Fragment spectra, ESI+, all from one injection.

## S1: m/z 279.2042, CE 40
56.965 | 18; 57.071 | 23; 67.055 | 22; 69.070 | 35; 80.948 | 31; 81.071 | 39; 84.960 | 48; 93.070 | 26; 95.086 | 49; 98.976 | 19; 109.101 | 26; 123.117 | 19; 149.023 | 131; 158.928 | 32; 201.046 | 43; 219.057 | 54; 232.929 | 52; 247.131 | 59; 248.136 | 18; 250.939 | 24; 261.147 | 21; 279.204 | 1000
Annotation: Low-mass fragments fit 123.117 C9H15+, 109.101 C8H13+, 95.086 C7H11+, 81.071 C6H9+, 69.070 C5H9+, 67.055 C5H7+, 57.071 C4H9+. The spectrum may be mixed. tR 6.2 min.

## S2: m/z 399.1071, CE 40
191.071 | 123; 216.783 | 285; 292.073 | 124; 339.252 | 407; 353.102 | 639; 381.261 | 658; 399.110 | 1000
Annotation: Likely formula C21H18O8 ([M+H]+, ion C21H19O8+). The spectrum may be mixed. tR 6.1 min.

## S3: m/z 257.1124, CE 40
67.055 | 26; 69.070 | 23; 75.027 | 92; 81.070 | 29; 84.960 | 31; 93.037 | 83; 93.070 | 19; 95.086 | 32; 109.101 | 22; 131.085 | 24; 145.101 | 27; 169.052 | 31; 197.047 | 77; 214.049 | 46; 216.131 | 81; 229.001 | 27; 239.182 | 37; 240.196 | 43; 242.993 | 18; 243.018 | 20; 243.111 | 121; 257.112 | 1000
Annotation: Low-mass fragments fit 145.101 C11H13+, 95.086 C7H11+, 93.070 C7H9+, 81.070 C6H9+, 69.070 C5H9+, 67.055 C5H7+. The spectrum may be mixed. tR 6.2 min.

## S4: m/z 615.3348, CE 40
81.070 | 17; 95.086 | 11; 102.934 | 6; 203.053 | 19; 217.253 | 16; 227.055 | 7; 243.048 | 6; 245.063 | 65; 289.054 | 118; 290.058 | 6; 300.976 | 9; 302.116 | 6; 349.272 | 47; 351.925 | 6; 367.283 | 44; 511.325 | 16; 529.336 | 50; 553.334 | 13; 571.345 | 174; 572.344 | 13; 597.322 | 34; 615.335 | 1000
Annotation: Likely formula C29H52O12 ([M+Na]+, ion C29H52NaO12+). (p = 0.89). tR 6.2 min.
Annotated peaks: 81.070 = C6H9+; 95.086 = C7H11+; 203.053 = C6H12NaO6+; 245.063 = C8H14NaO7+; 289.054 = C9H14NaO9+; 349.272 = C20H38NaO3+; 367.283 = C20H40NaO4+; 529.336 = C26H50NaO9+; 553.334 = C28H50NaO9+; 571.345 = C28H52NaO10+; 615.335 = C29H52NaO12+ (precursor)

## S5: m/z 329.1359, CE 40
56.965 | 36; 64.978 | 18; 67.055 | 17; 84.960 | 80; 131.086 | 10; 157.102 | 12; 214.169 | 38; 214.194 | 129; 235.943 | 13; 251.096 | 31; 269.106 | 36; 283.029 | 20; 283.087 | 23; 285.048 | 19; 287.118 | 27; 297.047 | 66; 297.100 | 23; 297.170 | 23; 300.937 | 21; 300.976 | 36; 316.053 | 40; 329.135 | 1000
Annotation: Tentative composition C17H22NaO5+. This ion alone may not settle the call. tR 6.2 min.

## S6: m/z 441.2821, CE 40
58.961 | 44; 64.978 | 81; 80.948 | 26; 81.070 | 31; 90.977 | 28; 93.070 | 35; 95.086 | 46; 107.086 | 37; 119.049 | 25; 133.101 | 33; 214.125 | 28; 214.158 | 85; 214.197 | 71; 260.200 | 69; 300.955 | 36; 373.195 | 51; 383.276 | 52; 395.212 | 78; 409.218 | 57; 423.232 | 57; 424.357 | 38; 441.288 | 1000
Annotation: Low-mass fragments fit 133.101 C10H13+, 107.086 C8H11+, 95.086 C7H11+, 93.070 C7H9+, 81.070 C6H9+. The spectrum may be mixed. tR 6.2 min.

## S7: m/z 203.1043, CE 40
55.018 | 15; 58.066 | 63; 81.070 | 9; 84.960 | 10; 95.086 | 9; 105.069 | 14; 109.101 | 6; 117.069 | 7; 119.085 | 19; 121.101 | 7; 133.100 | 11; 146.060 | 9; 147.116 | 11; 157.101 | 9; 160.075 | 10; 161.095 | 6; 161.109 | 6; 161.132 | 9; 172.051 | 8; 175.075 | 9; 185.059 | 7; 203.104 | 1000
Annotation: Composition C11H16NaO2+; not identified further. This ion alone may not settle the call. tR 6.1 min.

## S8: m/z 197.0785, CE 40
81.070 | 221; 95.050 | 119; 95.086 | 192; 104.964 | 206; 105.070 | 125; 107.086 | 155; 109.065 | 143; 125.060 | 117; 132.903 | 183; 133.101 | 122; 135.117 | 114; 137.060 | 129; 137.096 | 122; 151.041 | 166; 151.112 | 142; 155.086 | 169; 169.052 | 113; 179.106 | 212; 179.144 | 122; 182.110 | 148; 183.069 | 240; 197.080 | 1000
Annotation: Tentative composition C8H14NaO4+. The call may need more than this one scan. The spectrum may be mixed. tR 6.2 min.

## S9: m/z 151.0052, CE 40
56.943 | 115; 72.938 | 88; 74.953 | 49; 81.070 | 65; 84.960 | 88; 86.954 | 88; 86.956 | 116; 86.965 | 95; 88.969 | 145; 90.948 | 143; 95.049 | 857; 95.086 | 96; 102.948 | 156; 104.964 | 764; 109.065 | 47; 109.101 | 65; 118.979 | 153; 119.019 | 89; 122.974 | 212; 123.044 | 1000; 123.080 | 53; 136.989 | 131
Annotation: Neutral losses: C2H6O to 104.964. The spectrum may be mixed. tR 6.2 min.

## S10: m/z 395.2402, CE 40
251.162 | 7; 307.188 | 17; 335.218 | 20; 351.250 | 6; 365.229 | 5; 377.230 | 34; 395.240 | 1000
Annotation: Tentative composition C20H36NaO6+. (p = 0.68). tR 6.2 min.
Annotated peaks: 251.162 = C13H24NaO3+; 307.188 = C16H28NaO4+; 351.250 = C19H36NaO4+; 365.229 = C19H34NaO5+; 377.230 = C20H34NaO5+; 395.240 = C20H36NaO6+ (precursor)

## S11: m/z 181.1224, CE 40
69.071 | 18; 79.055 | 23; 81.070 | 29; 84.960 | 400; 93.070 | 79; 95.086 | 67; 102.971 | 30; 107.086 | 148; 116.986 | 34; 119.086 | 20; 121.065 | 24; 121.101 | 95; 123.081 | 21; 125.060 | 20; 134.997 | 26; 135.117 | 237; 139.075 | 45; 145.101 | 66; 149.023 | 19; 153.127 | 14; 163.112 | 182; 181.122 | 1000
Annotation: [M+H]+ of C11H16O2; best candidate, uncertain: Dihydroactinidiolide, CC1(C)CCCC2(C)OC(=O)C=C12. (p = 0.57). tR 6.2 min.
Structure candidates for C11H16O2 [M+H]+, most likely first: Dihydroactinidiolide, CC1(C)CCCC2(C)OC(=O)C=C12: 0.57; 6,6,8-trimethyl-2-oxabicyclo[3.3.1]non-7-en-3-one, CC1=CC(C)(C)C2CC(=O)OC1C2: 0.05; CC1=C(C)C2(C)CC(=O)OC2(C)C1: 0.03; 2-(3,3-dimethyl-2-bicyclo[2.2.1]heptanylidene)acetic acid, CC1(C)C(=CC(=O)O)C2CCC1C2: 0.03; none of these: 0.32
Annotated peaks: 69.071 = C5H9+; 79.055 = C6H7+; 81.070 = C6H9+; 93.070 = C7H9+; 95.086 = C7H11+; 107.086 = C8H11+; 119.086 = C9H11+; 121.065 = C8H9O+; 121.101 = C9H13+; 123.081 = C8H11O+; 125.060 = C7H9O2+; 135.117 = C10H15+; 139.075 = C8H11O2+; 145.101 = C11H13+; 163.112 = C11H15O+; 181.122 = C11H17O2+ (precursor)

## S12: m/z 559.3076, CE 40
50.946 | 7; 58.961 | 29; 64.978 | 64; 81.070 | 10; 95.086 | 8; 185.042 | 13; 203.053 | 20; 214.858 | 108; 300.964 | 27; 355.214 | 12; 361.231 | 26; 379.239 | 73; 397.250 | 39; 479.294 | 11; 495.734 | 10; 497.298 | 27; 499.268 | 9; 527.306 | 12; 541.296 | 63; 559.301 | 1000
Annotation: Low-mass fragments fit 95.086 C7H11+, 81.070 C6H9+. tR 6.2 min.

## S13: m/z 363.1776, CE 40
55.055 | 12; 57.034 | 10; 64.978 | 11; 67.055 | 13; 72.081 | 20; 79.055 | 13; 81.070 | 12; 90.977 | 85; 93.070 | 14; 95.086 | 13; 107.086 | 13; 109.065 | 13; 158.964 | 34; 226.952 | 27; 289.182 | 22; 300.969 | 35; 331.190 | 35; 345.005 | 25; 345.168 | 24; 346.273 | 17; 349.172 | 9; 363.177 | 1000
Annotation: Tentative composition C18H28NaO6+. tR 6.2 min.

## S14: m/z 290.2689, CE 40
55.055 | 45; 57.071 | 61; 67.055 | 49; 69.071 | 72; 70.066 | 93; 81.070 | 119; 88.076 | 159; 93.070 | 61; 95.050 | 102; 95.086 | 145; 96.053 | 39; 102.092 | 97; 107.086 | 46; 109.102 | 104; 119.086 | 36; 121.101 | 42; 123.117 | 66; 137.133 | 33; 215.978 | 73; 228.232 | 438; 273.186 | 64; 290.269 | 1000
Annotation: Tentative composition C16H36NO3+. (p = 0.80). tR 6.2 min.
Annotated peaks: 55.055 = C4H7+; 57.071 = C4H9+; 67.055 = C5H7+; 69.071 = C5H9+; 81.070 = C6H9+; 93.070 = C7H9+; 95.050 = C6H7O+; 95.086 = C7H11+; 107.086 = C8H11+; 109.102 = C8H13+; 119.086 = C9H11+; 121.101 = C9H13+; 123.117 = C9H15+; 137.133 = C10H17+; 228.232 = C14H30NO+; 290.269 = C16H36NO3+ (precursor)

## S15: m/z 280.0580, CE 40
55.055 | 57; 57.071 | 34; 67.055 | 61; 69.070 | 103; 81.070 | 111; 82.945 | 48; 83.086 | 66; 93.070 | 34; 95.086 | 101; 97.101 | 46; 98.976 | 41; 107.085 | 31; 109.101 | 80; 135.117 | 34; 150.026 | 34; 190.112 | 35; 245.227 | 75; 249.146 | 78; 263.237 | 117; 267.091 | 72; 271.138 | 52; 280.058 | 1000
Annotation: Low-mass fragments fit 97.101 C7H13+, 95.086 C7H11+, 93.070 C7H9+, 83.086 C6H11+, 81.070 C6H9+, 69.070 C5H9+, 67.055 C5H7+, 57.071 C4H9+, 55.055 C4H7+. tR 6.2 min.

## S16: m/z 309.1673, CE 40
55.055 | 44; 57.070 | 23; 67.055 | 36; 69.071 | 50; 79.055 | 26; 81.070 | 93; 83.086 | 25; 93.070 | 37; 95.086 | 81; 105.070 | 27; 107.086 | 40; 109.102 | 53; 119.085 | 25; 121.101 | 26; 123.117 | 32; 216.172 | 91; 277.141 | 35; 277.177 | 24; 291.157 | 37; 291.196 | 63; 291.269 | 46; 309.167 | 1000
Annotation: Likely formula C15H26O5 ([M+Na]+, ion C15H26NaO5+). This scan alone may not settle the call. (p = 0.75) The spectrum may be mixed. tR 6.1 min.
Annotated peaks: 55.055 = C4H7+; 57.070 = C4H9+; 67.055 = C5H7+; 69.071 = C5H9+; 79.055 = C6H7+; 81.070 = C6H9+; 83.086 = C6H11+; 93.070 = C7H9+; 95.086 = C7H11+; 105.070 = C8H9+; 107.086 = C8H11+; 109.102 = C8H13+; 119.085 = C9H11+; 121.101 = C9H13+; 123.117 = C9H15+; 277.141 = C14H22NaO4+; 291.157 = C15H24NaO4+; 309.167 = C15H26NaO5+ (precursor)

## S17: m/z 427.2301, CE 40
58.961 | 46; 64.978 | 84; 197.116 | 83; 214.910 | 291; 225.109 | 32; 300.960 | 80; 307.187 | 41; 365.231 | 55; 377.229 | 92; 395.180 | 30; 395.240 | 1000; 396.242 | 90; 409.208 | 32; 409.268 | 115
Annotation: Tentative composition C20H36NaO8+. The spectrum may be mixed. tR 6.1 min.

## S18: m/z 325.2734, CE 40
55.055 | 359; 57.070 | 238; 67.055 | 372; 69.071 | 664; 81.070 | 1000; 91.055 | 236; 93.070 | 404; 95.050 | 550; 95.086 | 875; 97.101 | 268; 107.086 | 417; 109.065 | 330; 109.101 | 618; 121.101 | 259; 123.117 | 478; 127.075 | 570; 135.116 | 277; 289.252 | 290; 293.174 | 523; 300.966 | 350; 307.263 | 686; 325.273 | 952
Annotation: Neutral losses: H2O to 307.263. Low-mass fragments fit 135.116 C10H15+, 123.117 C9H15+, 121.101 C9H13+, 109.101 C8H13+, 107.086 C8H11+, 97.101 C7H13+, 95.086 C7H11+, 95.050 C6H7O+, 93.070 C7H9+, 91.055 C7H7+, 81.070 C6H9+, 69.071 C5H9+, 67.055 C5H7+, 57.070 C4H9+, 55.055 C4H7+. The spectrum may be mixed. tR 6.1 min.

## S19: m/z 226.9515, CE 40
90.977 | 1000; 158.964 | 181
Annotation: Likely salt cluster ion: C3HO4F3Na3+. (p = 0.97) The spectrum may be mixed. tR 6.1 min.

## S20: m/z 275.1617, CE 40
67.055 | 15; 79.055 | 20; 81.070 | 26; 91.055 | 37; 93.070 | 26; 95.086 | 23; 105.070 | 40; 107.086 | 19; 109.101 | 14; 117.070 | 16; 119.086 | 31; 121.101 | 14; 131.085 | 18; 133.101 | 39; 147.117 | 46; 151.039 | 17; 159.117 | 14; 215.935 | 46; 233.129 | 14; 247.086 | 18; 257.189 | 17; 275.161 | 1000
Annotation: Tentative composition C15H24NaO3+. This ion alone may not settle the call. (p = 0.86). tR 6.2 min.
Annotated peaks: 67.055 = C5H7+; 79.055 = C6H7+; 81.070 = C6H9+; 91.055 = C7H7+; 93.070 = C7H9+; 95.086 = C7H11+; 105.070 = C8H9+; 107.086 = C8H11+; 109.101 = C8H13+; 117.070 = C9H9+; 119.086 = C9H11+; 121.101 = C9H13+; 131.085 = C10H11+; 133.101 = C10H13+; 147.117 = C11H15+; 159.117 = C12H15+; 275.161 = C15H24NaO3+ (precursor)

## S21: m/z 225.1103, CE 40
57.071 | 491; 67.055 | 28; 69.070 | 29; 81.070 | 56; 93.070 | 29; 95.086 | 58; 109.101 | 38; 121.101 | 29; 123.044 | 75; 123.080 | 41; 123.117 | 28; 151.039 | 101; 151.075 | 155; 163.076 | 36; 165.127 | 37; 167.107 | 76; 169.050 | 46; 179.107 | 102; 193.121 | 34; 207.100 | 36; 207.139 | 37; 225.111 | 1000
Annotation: Tentative composition C10H18NaO4+. The call may need more than this one scan. (p = 0.78) The spectrum may be mixed. tR 6.1 min.
Annotated peaks: 57.071 = C4H9+; 67.055 = C5H7+; 69.070 = C5H9+; 81.070 = C6H9+; 93.070 = C7H9+; 95.086 = C7H11+; 109.101 = C8H13+; 121.101 = C9H13+; 123.044 = C7H7O2+; 123.080 = C8H11O+; 123.117 = C9H15+; 151.075 = C9H11O2+; 167.107 = C10H15O2+; 207.100 = C10H16NaO3+; 225.111 = C10H18NaO4+ (precursor)

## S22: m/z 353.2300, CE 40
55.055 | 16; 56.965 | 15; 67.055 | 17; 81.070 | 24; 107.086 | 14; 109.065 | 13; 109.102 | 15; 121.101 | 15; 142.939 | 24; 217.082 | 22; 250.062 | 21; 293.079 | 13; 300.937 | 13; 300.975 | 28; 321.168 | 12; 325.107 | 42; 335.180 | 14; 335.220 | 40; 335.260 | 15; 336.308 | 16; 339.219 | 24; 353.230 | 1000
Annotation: Neutral losses: H2O to 335.220. Low-mass fragments fit 121.101 C9H13+, 109.102 C8H13+, 109.065 C7H9O+, 107.086 C8H11+, 81.070 C6H9+, 67.055 C5H7+, 55.055 C4H7+. The spectrum may be mixed. tR 6.2 min.

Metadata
Organism: Triticum aestivum
Acquired on: Thermo Q Exactive HF-X Orbitrap
Material: grain
Method: positive polarity, C18
Extract: 80% methanol
Strain: Zhengmai 7698
Sample metadata: chromatography: Reversed phase; Thermo Hypersil GOLD C18 (100 x 2.1mm, 1.9um); sample source: wheat grains
Title: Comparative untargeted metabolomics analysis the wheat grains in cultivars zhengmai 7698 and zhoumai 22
